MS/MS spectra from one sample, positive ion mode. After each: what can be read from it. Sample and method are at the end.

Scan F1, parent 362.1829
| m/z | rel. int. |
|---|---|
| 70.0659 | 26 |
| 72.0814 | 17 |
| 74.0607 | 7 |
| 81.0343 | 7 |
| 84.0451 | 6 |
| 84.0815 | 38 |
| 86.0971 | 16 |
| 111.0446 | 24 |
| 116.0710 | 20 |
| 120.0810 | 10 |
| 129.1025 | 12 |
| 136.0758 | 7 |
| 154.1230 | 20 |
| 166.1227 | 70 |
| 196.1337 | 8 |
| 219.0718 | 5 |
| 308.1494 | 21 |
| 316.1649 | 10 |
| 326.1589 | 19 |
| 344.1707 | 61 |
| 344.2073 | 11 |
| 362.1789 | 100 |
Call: Low-mass fragments fit 154.1230 C9H16NO+, 136.0758 C8H10NO+, 129.1025 C6H13N2O+, 120.0810 C8H10N+, 116.0710 C5H10NO2+, 111.0446 C6H7O2+, 86.0971 C5H12N+, 84.0815 C5H10N+, 84.0451 C4H6NO+, 81.0343 C5H5O+, 74.0607 C3H8NO+, 72.0814 C4H10N+, 70.0659 C4H8N+. Elutes at 2.1 min.

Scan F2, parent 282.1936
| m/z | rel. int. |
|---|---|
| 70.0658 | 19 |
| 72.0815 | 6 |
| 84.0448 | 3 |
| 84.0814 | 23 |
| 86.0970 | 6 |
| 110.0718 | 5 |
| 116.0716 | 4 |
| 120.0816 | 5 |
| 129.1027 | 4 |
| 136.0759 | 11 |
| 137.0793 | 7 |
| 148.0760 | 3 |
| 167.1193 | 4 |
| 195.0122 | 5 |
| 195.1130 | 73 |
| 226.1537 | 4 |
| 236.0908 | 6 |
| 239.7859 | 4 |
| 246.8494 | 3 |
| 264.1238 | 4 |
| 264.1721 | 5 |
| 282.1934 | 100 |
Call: Low-mass fragments fit 129.1027 C6H13N2O+, 120.0816 C8H10N+, 110.0718 C5H8N3+, 86.0970 C5H12N+, 84.0814 C5H10N+, 72.0815 C4H10N+, 70.0658 C4H8N+. Elutes at 0.6 min.

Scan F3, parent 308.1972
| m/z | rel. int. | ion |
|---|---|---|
| 70.0658 | 11 | C4H8N+ |
| 72.0813 | 3 | C4H10N+ |
| 84.0813 | 22 | C5H10N+ |
| 86.0971 | 14 | C5H12N+ |
| 109.0766 | 9 | C6H9N2+ |
| 116.0712 | 3 | C5H10NO2+ |
| 120.0810 | 4 | C8H10N+ |
| 126.0659 | 2 | C5H8N3O+ |
| 129.1026 | 5 | C6H13N2O+ |
| 130.0868 | 3 | C6H12NO2+ |
| 139.0871 | 2 | C7H11N2O+ |
| 175.1230 | 14 | C11H15N2+ |
| 177.1382 | 4 | C11H17N2+ |
| 183.1211 | 4 |  |
| 185.0926 | 3 | C8H13N2O3+ |
| 192.1497 | 7 | C11H18N3+ |
| 193.1333 | 15 | C11H17N2O+ |
| 194.1653 | 4 | C11H20N3+ |
| 238.1550 | 33 | C12H20N3O2+ |
| 264.2058 | 3 |  |
| 290.1861 | 3 | C16H24N3O2+ |
| 308.1966 | 100 | precursor |
Call: Ion formula probably C16H26N3O3+. The call may need more than this one scan. Elutes at 2.2 min.

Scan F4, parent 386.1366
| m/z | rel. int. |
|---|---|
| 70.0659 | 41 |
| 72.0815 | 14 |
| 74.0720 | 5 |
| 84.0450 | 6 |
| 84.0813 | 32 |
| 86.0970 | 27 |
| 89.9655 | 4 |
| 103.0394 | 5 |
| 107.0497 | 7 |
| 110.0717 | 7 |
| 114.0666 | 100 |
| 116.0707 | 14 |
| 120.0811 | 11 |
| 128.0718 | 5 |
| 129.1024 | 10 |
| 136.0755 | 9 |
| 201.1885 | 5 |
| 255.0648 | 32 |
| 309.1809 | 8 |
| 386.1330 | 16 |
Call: Low-mass fragments fit 129.1024 C6H13N2O+, 120.0811 C8H10N+, 116.0707 C5H10NO2+, 114.0666 C4H8N3O+, 110.0717 C5H8N3+, 107.0497 C7H7O+, 103.0394 C4H7O3+, 86.0970 C5H12N+, 84.0813 C5H10N+, 84.0450 C4H6NO+, 72.0815 C4H10N+, 70.0659 C4H8N+. Elutes at 2.2 min.

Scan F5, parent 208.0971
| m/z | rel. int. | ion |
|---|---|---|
| 56.0500 | 3 | C3H6N+ |
| 70.0657 | 8 | C4H8N+ |
| 72.0812 | 3 | C4H10N+ |
| 84.0813 | 16 | C5H10N+ |
| 86.0969 | 7 |  |
| 95.0608 | 3 |  |
| 107.0490 | 3 | C7H7O+ |
| 108.0446 | 3 | C6H6NO+ |
| 120.0804 | 4 | C8H10N+ |
| 122.0601 | 4 | C7H8NO+ |
| 124.0394 | 7 | C6H6NO2+ |
| 129.1023 | 5 |  |
| 149.0595 | 6 | C9H9O2+ |
| 150.1027 | 3 |  |
| 162.0549 | 8 | C9H8NO2+ |
| 162.0912 | 12 | C10H12NO+ |
| 180.0652 | 5 | C9H10NO3+ |
| 184.9299 | 10 |  |
| 190.0490 | 5 |  |
| 190.0863 | 8 | C11H12NO2+ |
| 202.9400 | 17 |  |
| 208.0965 | 100 | precursor |
Call: Ion formula C11H14NO3+; adduct and structure open. Elutes at 0.5 min.
Possible structures for C11H13NO3 [M+H]+ (probability): N-(4-hydroxyphenyl)-4-oxopentanamide, CC(=O)CCC(=O)Nc1ccc(O)cc1: 6%; N-(2-hydroxyphenyl)-4-oxopentanamide, CC(=O)CCC(=O)Nc1ccccc1O: 4%; other: 90%

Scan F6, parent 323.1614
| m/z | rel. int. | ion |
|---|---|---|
| 70.0658 | 8 | C4H8N+ |
| 72.0815 | 5 | C4H10N+ |
| 84.0815 | 15 | C5H10N+ |
| 86.0971 | 10 | C5H12N+ |
| 110.0713 | 2 |  |
| 114.0916 | 3 |  |
| 116.0713 | 3 |  |
| 120.0810 | 4 |  |
| 124.0760 | 100 | C7H10NO+ |
| 129.1028 | 7 | C6H13N2O+ |
| 131.1184 | 3 |  |
| 142.0501 | 2 |  |
| 164.0706 | 3 |  |
| 244.9224 | 2 |  |
| 277.1549 | 3 |  |
| 305.1850 | 2 |  |
| 323.1593 | 5 | precursor |
Call: Ion formula probably C16H23N2O5+. A better scan would help confirm this. Elutes at 2.4 min.

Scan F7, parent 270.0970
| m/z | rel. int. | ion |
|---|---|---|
| 70.0659 | 14 | C4H8N+ |
| 84.0450 | 3 | C4H6NO+ |
| 84.0813 | 16 | C5H10N+ |
| 96.0811 | 3 | C6H10N+ |
| 97.0287 | 4 | C5H5O2+ |
| 99.0446 | 7 | C5H7O2+ |
| 108.0448 | 8 | C6H6NO+ |
| 110.0717 | 9 |  |
| 112.0873 | 4 |  |
| 116.0708 | 4 | C5H10NO2+ |
| 122.0601 | 5 | C7H8NO+ |
| 124.0394 | 5 | C6H6NO2+ |
| 126.0551 | 47 | C6H8NO2+ |
| 127.0391 | 3 | C6H7O3+ |
| 130.0866 | 5 | C6H12NO2+ |
| 140.0343 | 10 | C6H6NO3+ |
| 157.1086 | 4 |  |
| 211.1078 | 4 |  |
| 234.0759 | 4 | C12H12NO4+ |
| 242.1982 | 6 |  |
| 252.0857 | 7 |  |
| 270.0970 | 100 | precursor |
Call: Ion formula probably C12H16NO6+. Elutes at 0.4 min.

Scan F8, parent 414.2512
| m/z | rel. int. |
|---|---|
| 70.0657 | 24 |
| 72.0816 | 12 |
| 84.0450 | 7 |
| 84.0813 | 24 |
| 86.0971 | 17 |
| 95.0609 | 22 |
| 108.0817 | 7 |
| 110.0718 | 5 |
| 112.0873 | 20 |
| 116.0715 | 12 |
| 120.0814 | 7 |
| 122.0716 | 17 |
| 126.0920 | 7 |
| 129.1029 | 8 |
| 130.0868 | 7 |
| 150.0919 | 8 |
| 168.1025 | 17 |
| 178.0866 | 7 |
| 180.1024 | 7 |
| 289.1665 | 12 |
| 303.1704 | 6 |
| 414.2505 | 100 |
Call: Low-mass fragments fit 150.0919 C9H12NO+, 130.0868 C6H12NO2+, 129.1029 C6H13N2O+, 126.0920 C7H12NO+, 122.0716 C6H8N3+, 120.0814 C8H10N+, 116.0715 C5H10NO2+, 112.0873 C5H10N3+, 110.0718 C5H8N3+, 108.0817 C7H10N+, 95.0609 C5H7N2+, 86.0971 C5H12N+, 84.0813 C5H10N+, 84.0450 C4H6NO+, 72.0816 C4H10N+, 70.0657 C4H8N+. Elutes at 2.4 min.

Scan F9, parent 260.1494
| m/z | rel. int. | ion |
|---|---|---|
| 70.0658 | 7 | C4H8N+ |
| 83.0611 | 15 |  |
| 84.0450 | 16 | C4H6NO+ |
| 84.0815 | 38 | C5H10N+ |
| 86.0970 | 45 | C5H12N+ |
| 96.0449 | 29 | C5H6NO+ |
| 123.0442 | 13 | C7H7O2+ |
| 129.0660 | 9 |  |
| 129.1026 | 13 |  |
| 130.0864 | 8 | C6H12NO2+ |
| 132.1021 | 15 | C6H14NO2+ |
| 147.0445 | 7 | C9H7O2+ |
| 147.1129 | 12 |  |
| 165.0544 | 13 | C9H9O3+ |
| 168.1386 | 21 | C10H18NO+ |
| 196.1447 | 9 |  |
| 197.1285 | 27 |  |
| 214.1082 | 7 | C10H16NO4+ |
| 214.1438 | 100 | C11H20NO3+ |
| 242.1502 | 41 |  |
| 243.1337 | 18 |  |
| 260.1502 | 96 | precursor |
Call: Ion formula probably C12H22NO5+. Class: Carboxylic acids and derivatives. Elutes at 0.5 min.

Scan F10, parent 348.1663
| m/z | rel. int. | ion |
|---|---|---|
| 70.0658 | 3 | C4H8N+ |
| 84.0813 | 34 | C5H10N+ |
| 86.0968 | 5 | C5H12N+ |
| 96.0816 | 4 | C6H10N+ |
| 97.0288 | 15 | C5H5O2+ |
| 138.1281 | 4 | C9H16N+ |
| 154.1228 | 16 | C9H16NO+ |
| 166.1227 | 51 | C10H16NO+ |
| 196.1336 | 10 | C11H18NO2+ |
| 248.1266 | 3 |  |
| 250.1438 | 4 | C14H20NO3+ |
| 254.0252 | 3 |  |
| 284.1389 | 3 |  |
| 294.1343 | 32 | C15H20NO5+ |
| 294.1651 | 4 |  |
| 302.1504 | 11 |  |
| 309.1613 | 7 |  |
| 312.1446 | 18 | C15H22NO6+ |
| 312.1781 | 6 |  |
| 330.1562 | 31 | C15H24NO7+ |
| 330.1920 | 7 |  |
| 348.1649 | 100 | precursor |
Call: C15H26NO8+; most likely C15H25NO8 as [M+H]+. No structure assigned. Elutes at 1.3 min.
Possible structures for C15H25NO8 [M+H]+ (probability): O=C(O)CC1(CNC(=O)C2OC(O)C(O)C(O)C2O)CCCCC1 (in silico): 14%; O=C(O)CC1(CNC2OC(C(=O)O)C(O)C(O)C2O)CCCCC1 (in silico): 3%; other: 83%

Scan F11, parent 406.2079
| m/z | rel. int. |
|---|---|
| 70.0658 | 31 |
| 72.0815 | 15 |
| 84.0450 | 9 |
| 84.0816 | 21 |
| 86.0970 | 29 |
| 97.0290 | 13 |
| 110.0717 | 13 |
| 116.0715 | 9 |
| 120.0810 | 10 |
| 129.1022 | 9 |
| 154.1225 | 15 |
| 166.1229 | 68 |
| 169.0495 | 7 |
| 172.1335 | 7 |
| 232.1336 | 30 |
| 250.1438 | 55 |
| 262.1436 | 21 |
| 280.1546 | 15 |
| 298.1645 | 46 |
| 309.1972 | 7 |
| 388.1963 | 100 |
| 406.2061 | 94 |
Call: Low-mass fragments fit 172.1335 C9H18NO2+, 166.1229 C10H16NO+, 120.0810 C8H10N+, 116.0715 C5H10NO2+, 110.0717 C5H8N3+, 97.0290 C5H5O2+, 86.0970 C5H12N+, 84.0816 C5H10N+, 84.0450 C4H6NO+, 72.0815 C4H10N+, 70.0658 C4H8N+. Elutes at 2.3 min.

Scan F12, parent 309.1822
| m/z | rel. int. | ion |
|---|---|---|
| 56.0503 | 3 | C3H6N+ |
| 70.0658 | 19 | C4H8N+ |
| 72.0815 | 10 | C4H10N+ |
| 84.0450 | 6 | C4H6NO+ |
| 84.0814 | 73 | C5H10N+ |
| 85.0654 | 5 | C5H9O+ |
| 85.0846 | 4 |  |
| 86.0969 | 20 | C5H12N+ |
| 88.0762 | 6 | C4H10NO+ |
| 102.0918 | 4 | C5H12NO+ |
| 110.0604 | 20 | C6H8NO+ |
| 110.0717 | 5 |  |
| 116.0709 | 7 | C5H10NO2+ |
| 120.0811 | 4 | C8H10N+ |
| 128.0709 | 5 | C6H10NO2+ |
| 129.1021 | 10 | C6H13N2O+ |
| 130.0865 | 57 | C6H12NO2+ |
| 136.0754 | 4 | C8H10NO+ |
| 154.1227 | 5 | C9H16NO+ |
| 200.1284 | 7 | C10H18NO3+ |
| 291.1349 | 5 |  |
| 309.1809 | 100 | precursor |
Call: Ion formula probably C16H25N2O4+. Elutes at 0.5 min.

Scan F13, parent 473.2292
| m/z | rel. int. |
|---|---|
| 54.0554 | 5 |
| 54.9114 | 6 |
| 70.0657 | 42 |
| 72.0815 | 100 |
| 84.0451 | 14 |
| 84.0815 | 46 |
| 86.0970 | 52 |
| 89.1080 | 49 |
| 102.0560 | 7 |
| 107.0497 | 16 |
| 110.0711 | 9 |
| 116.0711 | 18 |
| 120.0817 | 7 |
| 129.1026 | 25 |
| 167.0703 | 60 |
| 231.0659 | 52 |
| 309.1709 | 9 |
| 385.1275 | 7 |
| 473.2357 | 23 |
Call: Low-mass fragments fit 129.1026 C6H13N2O+, 120.0817 C8H10N+, 116.0711 C5H10NO2+, 110.0711 C5H8N3+, 107.0497 C7H7O+, 89.1080 C4H13N2+, 86.0970 C5H12N+, 84.0815 C5H10N+, 84.0451 C4H6NO+, 72.0815 C4H10N+, 70.0657 C4H8N+. Tentative formulas, best first: C25H33N2O7+, score 0.23. Elutes at 2.3 min.

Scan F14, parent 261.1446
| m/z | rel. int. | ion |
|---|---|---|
| 69.0707 | 6 | C5H9+ |
| 70.0659 | 9 | C4H8N+ |
| 84.0814 | 92 | C5H10N+ |
| 86.0970 | 100 | C5H12N+ |
| 126.0917 | 6 | C7H12NO+ |
| 128.0708 | 5 | C6H10NO2+ |
| 129.1026 | 7 | C6H13N2O+ |
| 130.0499 | 4 | C5H8NO3+ |
| 130.0864 | 43 | C6H12NO2+ |
| 147.1127 | 5 | C6H15N2O2+ |
| 148.0604 | 17 | C5H10NO4+ |
| 156.1022 | 5 | C8H14NO2+ |
| 169.1335 | 4 | C9H17N2O+ |
| 173.1287 | 7 | C8H17N2O2+ |
| 197.1285 | 11 | C10H17N2O2+ |
| 198.1128 | 5 | C10H16NO3+ |
| 215.1391 | 31 | C10H19N2O3+ |
| 219.1341 | 16 | C9H19N2O4+ |
| 225.1238 | 5 | C11H17N2O3+ |
| 243.1338 | 12 | C11H19N2O4+ |
| 243.1713 | 6 |  |
| 261.1451 | 36 | precursor |
Call: [M+H]+ of C11H20N2O5; a weak lead is Leu-Glu, CC(C)CC(N)C(=O)NC(CCC(=O)O)C(=O)O or something close to it. Class: Carboxylic acids and derivatives. Elutes at 0.4 min.
Possible structures for C11H20N2O5 [M+H]+ (probability): Isoleucylglutamate, CCC(C)C(N)C(=O)NC(CCC(=O)O)C(=O)O: 16%; Leu-Glu, CC(C)CC(N)C(=O)NC(CCC(=O)O)C(=O)O: 8%; other: 76%

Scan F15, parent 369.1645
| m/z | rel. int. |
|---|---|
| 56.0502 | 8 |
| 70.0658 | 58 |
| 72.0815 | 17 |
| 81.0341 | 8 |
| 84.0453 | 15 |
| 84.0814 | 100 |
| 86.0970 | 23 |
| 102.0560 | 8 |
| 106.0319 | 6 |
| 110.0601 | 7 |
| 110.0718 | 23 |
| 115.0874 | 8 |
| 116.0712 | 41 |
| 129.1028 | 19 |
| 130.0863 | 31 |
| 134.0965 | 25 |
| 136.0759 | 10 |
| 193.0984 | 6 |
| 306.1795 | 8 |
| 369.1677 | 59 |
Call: Low-mass fragments fit 136.0759 C8H10NO+, 134.0965 C9H12N+, 129.1028 C6H13N2O+, 116.0712 C5H10NO2+, 115.0874 C5H11N2O+, 110.0718 C5H8N3+, 110.0601 C6H8NO+, 86.0970 C5H12N+, 84.0814 C5H10N+, 84.0453 C4H6NO+, 81.0341 C5H5O+, 72.0815 C4H10N+, 70.0658 C4H8N+, 56.0502 C3H6N+. Tentative formulas, best first: C17H25N2O7+, score 0.11. Elutes at 0.5 min.

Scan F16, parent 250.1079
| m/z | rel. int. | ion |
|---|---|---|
| 70.0658 | 7 | C4H8N+ |
| 72.0813 | 3 | C4H10N+ |
| 82.0658 | 2 | C5H8N+ |
| 84.0451 | 2 | C4H6NO+ |
| 84.0813 | 17 | C5H10N+ |
| 86.0971 | 6 | C5H12N+ |
| 96.0450 | 2 | C5H6NO+ |
| 97.0289 | 2 | C5H5O2+ |
| 114.0666 | 3 |  |
| 122.0237 | 3 | C6H4NO2+ |
| 128.0702 | 2 | C6H10NO2+ |
| 129.1024 | 2 |  |
| 136.0616 | 2 | C4H10NO4+ |
| 148.0616 | 4 | C5H10NO4+ |
| 150.0910 | 2 | C9H12NO+ |
| 188.0702 | 8 | C11H10NO2+ |
| 190.0871 | 3 | C11H12NO2+ |
| 204.1030 | 6 | C12H14NO2+ |
| 204.1231 | 3 |  |
| 206.0815 | 2 | C11H12NO3+ |
| 232.0798 | 19 |  |
| 250.1076 | 100 | precursor |
Call: Ion formula probably C13H16NO4+. Elutes at 0.5 min.

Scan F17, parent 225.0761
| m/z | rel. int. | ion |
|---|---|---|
| 70.0658 | 3 |  |
| 82.0661 | 6 |  |
| 84.0816 | 7 |  |
| 86.0975 | 3 |  |
| 91.0552 | 3 |  |
| 93.0704 | 3 |  |
| 95.0495 | 18 | C6H7O+ |
| 110.0724 | 3 |  |
| 121.0654 | 7 | C8H9O+ |
| 123.0443 | 52 | C7H7O2+ |
| 140.0475 | 8 |  |
| 149.0602 | 7 | C9H9O2+ |
| 154.1226 | 21 |  |
| 155.0703 | 51 | C8H11O3+ |
| 164.0712 | 3 |  |
| 165.0744 | 4 |  |
| 179.0704 | 5 | C10H11O3+ |
| 179.1188 | 5 |  |
| 183.0654 | 100 | C9H11O4+ |
| 207.1484 | 4 |  |
| 208.1333 | 68 |  |
| 225.0756 | 22 | precursor |
Call: C11H13O5+; most likely C11H12O5 as [M+H]+. No structure assigned. Elutes at 2.2 min.
Possible structures for C11H12O5 [M+H]+ (probability): COc1cc(C=O)cc(OC)c1OC(C)=O: 45%; other: 55%

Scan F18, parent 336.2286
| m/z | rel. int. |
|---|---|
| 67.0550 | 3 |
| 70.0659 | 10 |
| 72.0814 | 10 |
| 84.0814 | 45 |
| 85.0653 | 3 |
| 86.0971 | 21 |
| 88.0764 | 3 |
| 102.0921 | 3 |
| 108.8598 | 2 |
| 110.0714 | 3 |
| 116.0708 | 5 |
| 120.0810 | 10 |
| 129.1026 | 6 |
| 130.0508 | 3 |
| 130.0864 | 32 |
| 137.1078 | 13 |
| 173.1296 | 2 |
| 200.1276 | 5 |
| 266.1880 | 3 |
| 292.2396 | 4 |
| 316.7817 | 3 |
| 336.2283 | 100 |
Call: Tentative formulas, best first: C18H30N3O3+, score 0.69. The first would be C18H29N3O3 as [M+H]+. Assuming C18H30N3O3+: fragments: 292.2396 C17H30N3O+, 200.1276 C10H18NO3+, 173.1296 C8H17N2O2+, 137.1078 C8H13N2+, 130.0864 C6H12NO2+, 130.0508 C5H8NO3+, 129.1026 C6H13N2O+, 120.0810 C8H10N+, 116.0708 C5H10NO2+, 110.0714 C5H8N3+, 102.0921 C5H12NO+, 88.0764 C4H10NO+, 86.0971 C5H12N+, 85.0653 C5H9O+, 84.0814 C5H10N+, 72.0814 C4H10N+, 70.0659 C4H8N+, 67.0550 C5H7+. Elutes at 2.2 min.

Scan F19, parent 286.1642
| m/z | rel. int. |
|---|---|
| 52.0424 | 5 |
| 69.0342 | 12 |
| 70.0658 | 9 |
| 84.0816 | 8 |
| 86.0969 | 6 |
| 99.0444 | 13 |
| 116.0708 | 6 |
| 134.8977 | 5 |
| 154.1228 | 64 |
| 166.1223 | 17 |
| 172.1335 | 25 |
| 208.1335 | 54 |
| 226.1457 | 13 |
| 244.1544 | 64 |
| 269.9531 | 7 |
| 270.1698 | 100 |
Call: Neutral losses: C2H2O to 244.1544, C5H8O4 to 154.1228. Low-mass fragments fit 172.1335 C9H18NO2+, 154.1228 C9H16NO+, 116.0708 C5H10NO2+, 99.0444 C5H7O2+, 86.0969 C5H12N+, 84.0816 C5H10N+, 70.0658 C4H8N+, 69.0342 C4H5O+. Tentative formulas, best first: C14H24NO5+, score 0.47. Elutes at 1.1 min.

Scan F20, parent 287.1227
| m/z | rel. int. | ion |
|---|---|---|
| 70.0658 | 64 | C4H8N+ |
| 72.0813 | 31 | C4H10N+ |
| 84.0450 | 17 | C4H6NO+ |
| 84.0814 | 100 | C5H10N+ |
| 86.0970 | 29 | C5H12N+ |
| 100.0763 | 25 | C5H10NO+ |
| 112.0761 | 15 | C6H10NO+ |
| 116.0710 | 19 | C5H10NO2+ |
| 129.1025 | 36 | C6H13N2O+ |
| 130.0867 | 19 | C6H12NO2+ |
| 140.0708 | 26 | C7H10NO2+ |
| 142.0867 | 21 | C7H12NO2+ |
| 144.1019 | 15 | C7H14NO2+ |
| 152.0454 | 18 |  |
| 171.1496 | 26 | C9H19N2O+ |
| 173.0387 | 36 |  |
| 197.0932 | 14 | C9H13N2O3+ |
| 209.0919 | 15 | C10H13N2O3+ |
| 211.1081 | 31 | C10H15N2O3+ |
| 241.1172 | 43 |  |
| 269.1152 | 44 |  |
| 287.1236 | 81 | precursor |
Call: Ion formula probably C12H19N2O6+. Elutes at 0.4 min.

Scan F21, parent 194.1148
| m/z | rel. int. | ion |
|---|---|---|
| 58.0659 | 4 | C3H8N+ |
| 74.0592 | 1 |  |
| 107.0499 | 1 | C7H7O+ |
| 121.9006 | 1 |  |
| 135.0442 | 14 |  |
| 148.0750 | 1 |  |
| 170.9146 | 3 |  |
| 176.1046 | 17 | C9H15NNaO+ |
| 177.0884 | 5 | C9H14NaO2+ |
| 188.9248 | 5 |  |
| 194.1160 | 100 | precursor |
Call: Likely gabapentin, NCC1(CC(=O)O)CCCCC1 (C9H17NO2, [M+Na]+). Class: Carboxylic acids and derivatives. Elutes at 0.9 min.
Possible structures for C9H17NO2 [M+Na]+ (probability): gabapentin, NCC1(CC(=O)O)CCCCC1: 83%; other: 17%

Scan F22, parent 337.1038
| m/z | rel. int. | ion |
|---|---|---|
| 56.0502 | 4 | C3H6N+ |
| 70.0658 | 20 | C4H8N+ |
| 72.0816 | 12 | C4H10N+ |
| 84.0450 | 8 | C4H6NO+ |
| 84.0814 | 35 | C5H10N+ |
| 86.0971 | 12 | C5H12N+ |
| 110.0717 | 5 |  |
| 116.0710 | 7 | C5H10NO2+ |
| 120.0812 | 6 | C8H10N+ |
| 128.0708 | 7 | C6H10NO2+ |
| 129.1027 | 11 |  |
| 130.0867 | 8 | C6H12NO2+ |
| 157.0611 | 3 | C6H9N2O3+ |
| 216.0894 | 4 |  |
| 245.0921 | 16 | C13H13N2O3+ |
| 273.1241 | 4 |  |
| 291.0976 | 56 | C14H15N2O5+ |
| 301.1193 | 3 |  |
| 319.0952 | 4 |  |
| 319.1294 | 31 |  |
| 319.1649 | 4 |  |
| 337.1025 | 100 | precursor |
Call: Ion formula probably C15H17N2O7+. Elutes at 0.5 min.

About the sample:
Source: Homo sapiens
MS platform: Q Exactive
Extract: methanol-water (1:1)
Treatment: anti-inflammatory diet
Time: visit T3
Clinical group: rheumatoid arthritis
Method: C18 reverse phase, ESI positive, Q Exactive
Material: feces
Study: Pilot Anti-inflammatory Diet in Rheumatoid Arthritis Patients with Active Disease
